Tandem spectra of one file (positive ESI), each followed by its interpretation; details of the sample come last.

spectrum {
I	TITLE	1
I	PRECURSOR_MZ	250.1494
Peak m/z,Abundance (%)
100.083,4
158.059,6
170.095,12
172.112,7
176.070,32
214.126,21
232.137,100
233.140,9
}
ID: Precursor loses H2O to 232.137. Elutes at 0.5 min.

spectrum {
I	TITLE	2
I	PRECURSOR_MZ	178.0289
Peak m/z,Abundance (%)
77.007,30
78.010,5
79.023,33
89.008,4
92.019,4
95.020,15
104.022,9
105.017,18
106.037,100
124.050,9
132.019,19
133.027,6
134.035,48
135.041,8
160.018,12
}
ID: Precursor loses H2O to 160.018. Elutes at 0.5 min.

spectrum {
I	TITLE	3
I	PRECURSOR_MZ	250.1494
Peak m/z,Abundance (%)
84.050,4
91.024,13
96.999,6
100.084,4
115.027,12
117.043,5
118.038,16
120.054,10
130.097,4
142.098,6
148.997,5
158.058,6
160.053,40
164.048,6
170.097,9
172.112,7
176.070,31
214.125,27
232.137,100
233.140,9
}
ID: Precursor loses H2O to 232.137. Elutes at 0.5 min.

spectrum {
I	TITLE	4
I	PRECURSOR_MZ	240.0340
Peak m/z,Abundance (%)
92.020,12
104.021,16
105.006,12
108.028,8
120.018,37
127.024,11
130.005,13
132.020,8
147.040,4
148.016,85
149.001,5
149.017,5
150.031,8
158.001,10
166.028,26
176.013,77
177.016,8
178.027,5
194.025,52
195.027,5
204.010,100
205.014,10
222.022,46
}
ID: Likely calcium adduct ion: CaC12H10NO2+. Elutes at 0.5 min.

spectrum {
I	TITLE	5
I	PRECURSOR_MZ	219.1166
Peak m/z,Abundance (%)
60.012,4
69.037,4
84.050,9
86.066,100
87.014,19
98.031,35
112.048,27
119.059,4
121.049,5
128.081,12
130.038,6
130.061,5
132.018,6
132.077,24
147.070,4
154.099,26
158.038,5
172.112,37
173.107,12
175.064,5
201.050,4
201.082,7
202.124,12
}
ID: Not annotated. Elutes at 0.6 min.

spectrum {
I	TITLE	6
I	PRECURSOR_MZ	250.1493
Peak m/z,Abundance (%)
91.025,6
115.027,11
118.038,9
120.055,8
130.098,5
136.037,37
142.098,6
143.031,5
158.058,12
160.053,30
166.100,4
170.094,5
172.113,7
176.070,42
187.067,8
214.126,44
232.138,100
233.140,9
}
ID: Precursor loses H2O to 232.138. Elutes at 0.6 min.

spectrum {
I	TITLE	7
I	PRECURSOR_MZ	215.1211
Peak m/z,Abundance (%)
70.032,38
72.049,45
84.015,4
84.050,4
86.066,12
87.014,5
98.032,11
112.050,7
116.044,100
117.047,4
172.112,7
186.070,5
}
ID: Unknown. Elutes at 0.6 min.

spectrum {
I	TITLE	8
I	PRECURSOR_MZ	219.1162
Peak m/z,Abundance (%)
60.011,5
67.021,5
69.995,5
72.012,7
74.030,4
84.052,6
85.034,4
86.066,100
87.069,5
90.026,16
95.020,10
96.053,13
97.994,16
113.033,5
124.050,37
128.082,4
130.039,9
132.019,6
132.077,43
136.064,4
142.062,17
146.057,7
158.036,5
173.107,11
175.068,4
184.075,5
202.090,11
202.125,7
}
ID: Precursor loses NH3 to 202.090. Elutes at 0.7 min.

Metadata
Organism: Lepiota spheniscuspora
Instrument: impact HD
Study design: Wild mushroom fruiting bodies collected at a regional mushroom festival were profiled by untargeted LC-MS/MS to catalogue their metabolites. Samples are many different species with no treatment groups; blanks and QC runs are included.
Sample metadata: material: mushroom fruiting body tissue; extract: methanol; setting: wild collected, mushroom festival, rural
Study: Mount Pisgah Mushrooms 2019 Samples
Repository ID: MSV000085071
